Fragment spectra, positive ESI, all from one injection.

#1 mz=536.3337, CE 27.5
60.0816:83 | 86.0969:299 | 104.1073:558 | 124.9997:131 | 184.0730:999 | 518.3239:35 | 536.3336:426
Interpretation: Tentatively the lipid LPC 18:2;O (C26H50NO8P, [M+H]+). Estimated probability 0.95.
Peak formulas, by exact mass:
536.3336 C26H51NO8P+ precursor
184.0730 C5H15NO4P+
124.9997 C2H6O4P+
104.1073 C5H14NO+
86.0969 C5H12N+
60.0816 C3H10N+

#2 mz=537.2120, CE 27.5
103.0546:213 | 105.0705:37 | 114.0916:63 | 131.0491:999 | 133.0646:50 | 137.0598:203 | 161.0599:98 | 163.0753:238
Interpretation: Best ion formula, uncertain: C30H33O9+. Estimated probability 0.83.
Peak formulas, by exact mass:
163.0753 C10H11O2+
161.0599 C10H9O2+
137.0598 C8H9O2+
133.0646 C9H9O+
131.0491 C9H7O+
103.0546 C8H7+

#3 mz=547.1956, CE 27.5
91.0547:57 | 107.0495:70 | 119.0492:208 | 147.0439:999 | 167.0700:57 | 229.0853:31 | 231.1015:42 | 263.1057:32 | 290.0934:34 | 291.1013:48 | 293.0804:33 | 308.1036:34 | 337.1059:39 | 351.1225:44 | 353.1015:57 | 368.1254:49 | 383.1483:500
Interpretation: C31H31O9+; most likely C31H30O9 as [M+H]+. No structure assigned. Estimated probability 0.73.
Peak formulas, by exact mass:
383.1483 C22H23O6+
353.1015 C20H17O6+
351.1225 C21H19O5+
291.1013 C19H15O3+
231.1015 C14H15O3+
167.0700 C9H11O3+
147.0439 C9H7O2+
119.0492 C8H7O+
107.0495 C7H7O+
91.0547 C7H7+

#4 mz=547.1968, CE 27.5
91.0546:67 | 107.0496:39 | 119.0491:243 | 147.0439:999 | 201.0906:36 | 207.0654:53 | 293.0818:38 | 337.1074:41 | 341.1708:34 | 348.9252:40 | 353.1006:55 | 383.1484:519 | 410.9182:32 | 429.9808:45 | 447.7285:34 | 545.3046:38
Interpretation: C31H31O9+; most likely C31H30O9 as [M+H]+. No structure assigned. Estimated probability 0.70.
Peak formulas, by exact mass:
383.1484 C22H23O6+
337.1074 C20H17O5+
207.0654 C11H11O4+
147.0439 C9H7O2+
119.0491 C8H7O+
91.0546 C7H7+

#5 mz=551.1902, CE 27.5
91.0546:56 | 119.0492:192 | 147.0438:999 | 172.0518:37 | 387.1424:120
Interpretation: Tentative formulas, best first: C30H31O10+ 0.80. If right, neutral C30H30O10, [M+H]+. Assuming C30H31O10+: main product ions: 387.1424 C21H23O7+, 147.0438 C9H7O2+, 119.0492 C8H7O+, 91.0546 C7H7+.

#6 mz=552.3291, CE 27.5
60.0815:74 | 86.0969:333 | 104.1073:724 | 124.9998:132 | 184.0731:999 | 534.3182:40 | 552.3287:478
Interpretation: Tentatively the lipid LPC 18:2;O2 (C26H50NO9P, [M+H]+). Estimated probability 0.91.
Peak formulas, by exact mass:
552.3287 C26H51NO9P+ precursor
534.3182 C26H49NO8P+
184.0731 C5H15NO4P+
124.9998 C2H6O4P+
104.1073 C5H14NO+
86.0969 C5H12N+
60.0815 C3H10N+

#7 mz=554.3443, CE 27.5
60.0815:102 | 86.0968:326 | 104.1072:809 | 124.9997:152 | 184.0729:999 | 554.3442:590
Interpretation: Tentatively the lipid PC 18:0;O (C26H52NO9P, [M+H]+). Estimated probability 0.93.
Peak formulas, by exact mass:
554.3442 C26H53NO9P+ precursor
184.0729 C5H15NO4P+
124.9997 C2H6O4P+
104.1072 C5H14NO+
86.0968 C5H12N+
60.0815 C3H10N+

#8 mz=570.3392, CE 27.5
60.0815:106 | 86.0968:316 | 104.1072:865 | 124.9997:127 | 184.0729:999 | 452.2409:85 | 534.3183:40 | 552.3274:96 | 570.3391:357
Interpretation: Tentatively the lipid LPC 18:1;O3 (C26H52NO10P, [M+H]+). Estimated probability 0.95.
Peak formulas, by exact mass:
570.3391 C26H53NO10P+ precursor
534.3183 C26H49NO8P+
452.2409 C20H39NO8P+
184.0729 C5H15NO4P+
124.9997 C2H6O4P+
104.1072 C5H14NO+
86.0968 C5H12N+
60.0815 C3H10N+

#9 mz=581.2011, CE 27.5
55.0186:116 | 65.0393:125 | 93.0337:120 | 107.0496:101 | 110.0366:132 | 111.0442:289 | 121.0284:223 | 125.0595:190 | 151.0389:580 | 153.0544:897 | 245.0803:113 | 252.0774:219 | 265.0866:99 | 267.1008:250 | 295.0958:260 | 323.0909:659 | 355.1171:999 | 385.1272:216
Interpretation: Best ion formula, uncertain: C31H33O11+. Estimated probability 0.79.
Peak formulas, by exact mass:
385.1272 C21H21O7+
355.1171 C20H19O6+
323.0909 C19H15O5+
295.0958 C18H15O4+
267.1008 C17H15O3+
265.0866 C17H13O3+
252.0774 C16H12O3+•
245.0803 C14H13O4+
153.0544 C8H9O3+
151.0389 C8H7O3+
125.0595 C7H9O2+
121.0284 C7H5O2+
111.0442 C6H7O2+
110.0366 C6H6O2+•
107.0496 C7H7O+
93.0337 C6H5O+
65.0393 C5H5+
55.0186 C3H3O+

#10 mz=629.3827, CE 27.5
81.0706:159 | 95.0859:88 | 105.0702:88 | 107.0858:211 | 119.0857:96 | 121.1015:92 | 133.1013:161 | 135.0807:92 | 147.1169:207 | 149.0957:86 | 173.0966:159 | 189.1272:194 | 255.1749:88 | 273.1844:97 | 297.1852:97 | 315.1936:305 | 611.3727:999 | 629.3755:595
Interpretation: Neutral losses: H2O to 611.3727. By mass alone: 147.1169 C11H15+, 135.0807 C9H11O+, 133.1013 C10H13+, 121.1015 C9H13+, 119.0857 C9H11+, 107.0858 C8H11+, 105.0702 C8H9+, 95.0859 C7H11+, 81.0706 C6H9+.

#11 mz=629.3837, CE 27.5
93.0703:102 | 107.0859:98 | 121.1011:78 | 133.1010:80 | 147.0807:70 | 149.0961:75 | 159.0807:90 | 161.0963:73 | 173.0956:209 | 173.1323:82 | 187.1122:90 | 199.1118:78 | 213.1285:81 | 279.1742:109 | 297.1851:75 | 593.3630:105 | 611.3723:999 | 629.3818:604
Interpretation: Best ion formula, uncertain: C40H53O6+. Class: Prenol lipids. Estimated probability 0.87.
Peak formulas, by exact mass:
629.3818 C40H53O6+ precursor
611.3723 C40H51O5+
593.3630 C40H49O4+
297.1851 C20H25O2+
279.1742 C20H23O+
213.1285 C15H17O+
199.1118 C14H15O+
187.1122 C13H15O+
173.1323 C13H17+
173.0956 C12H13O+
161.0963 C11H13O+
159.0807 C11H11O+
149.0961 C10H13O+
147.0807 C10H11O+
133.1010 C10H13+
121.1011 C9H13+
107.0859 C8H11+
93.0703 C7H9+

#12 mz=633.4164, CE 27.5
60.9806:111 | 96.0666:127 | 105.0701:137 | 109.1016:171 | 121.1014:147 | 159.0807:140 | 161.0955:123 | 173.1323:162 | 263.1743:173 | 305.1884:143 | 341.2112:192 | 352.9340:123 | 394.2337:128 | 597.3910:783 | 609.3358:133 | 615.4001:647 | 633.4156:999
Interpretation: By mass alone: 173.1323 C13H17+, 121.1014 C9H13+, 109.1016 C8H13+, 105.0701 C8H9+.

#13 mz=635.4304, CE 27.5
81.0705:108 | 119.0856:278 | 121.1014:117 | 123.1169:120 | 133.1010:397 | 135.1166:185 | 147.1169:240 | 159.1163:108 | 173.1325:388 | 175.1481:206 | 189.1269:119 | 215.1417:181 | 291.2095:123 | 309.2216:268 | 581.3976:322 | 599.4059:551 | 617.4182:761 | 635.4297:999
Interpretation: C40H59O6+; most likely C40H58O6 as [M+H]+. No structure assigned. Estimated probability 0.82.
Peak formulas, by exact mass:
635.4297 C40H59O6+ precursor
617.4182 C40H57O5+
581.3976 C40H53O3+
309.2216 C22H29O+
189.1269 C13H17O+
175.1481 C13H19+
173.1325 C13H17+
159.1163 C12H15+
147.1169 C11H15+
135.1166 C10H15+
133.1010 C10H13+
123.1169 C9H15+
121.1014 C9H13+
119.0856 C9H11+
81.0705 C6H9+

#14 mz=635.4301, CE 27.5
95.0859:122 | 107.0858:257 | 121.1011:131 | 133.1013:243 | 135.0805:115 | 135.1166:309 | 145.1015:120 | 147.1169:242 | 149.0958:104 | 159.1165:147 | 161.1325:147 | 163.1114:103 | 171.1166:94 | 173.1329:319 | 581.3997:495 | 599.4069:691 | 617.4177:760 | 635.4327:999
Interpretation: C40H59O6+; most likely C40H58O6 as [M+H]+. No structure assigned. Estimated probability 0.81.
Peak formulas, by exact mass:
635.4327 C40H59O6+ precursor
581.3997 C40H53O3+
173.1329 C13H17+
171.1166 C13H15+
163.1114 C11H15O+
161.1325 C12H17+
159.1165 C12H15+
149.0958 C10H13O+
147.1169 C11H15+
145.1015 C11H13+
135.1166 C10H15+
135.0805 C9H11O+
133.1013 C10H13+
121.1011 C9H13+
107.0858 C8H11+
95.0859 C7H11+

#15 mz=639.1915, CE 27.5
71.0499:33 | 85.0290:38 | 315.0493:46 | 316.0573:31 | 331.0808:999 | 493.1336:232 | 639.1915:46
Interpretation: [M+H]+ of C29H34O16; a weak lead is Tricin 7-rutinoside, COc1cc(-c2cc(=O)c3c(O)cc(OC4OC(COC5OC(C)C(O)C(O)C5O)C(O)C(O)C4O)cc3o2)cc(OC)c1O or something close to it. Estimated probability 0.53.
Candidates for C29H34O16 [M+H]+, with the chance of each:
Tricin 7-rutinoside, COc1cc(-c2cc(=O)c3c(O)cc(OC4OC(COC5OC(C)C(O)C(O)C5O)C(O)C(O)C4O)cc3o2)cc(OC)c1O (34%)
other (66%)
Peak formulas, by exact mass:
639.1915 C29H35O16+ precursor
493.1336 C23H25O12+
331.0808 C17H15O7+
315.0493 C16H11O7+

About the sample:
Study organism: Oryza sativa
Instrument: Q Exactive
Study: Reference metabolome of Oryza sativa, several tissues, redundant spectra removed
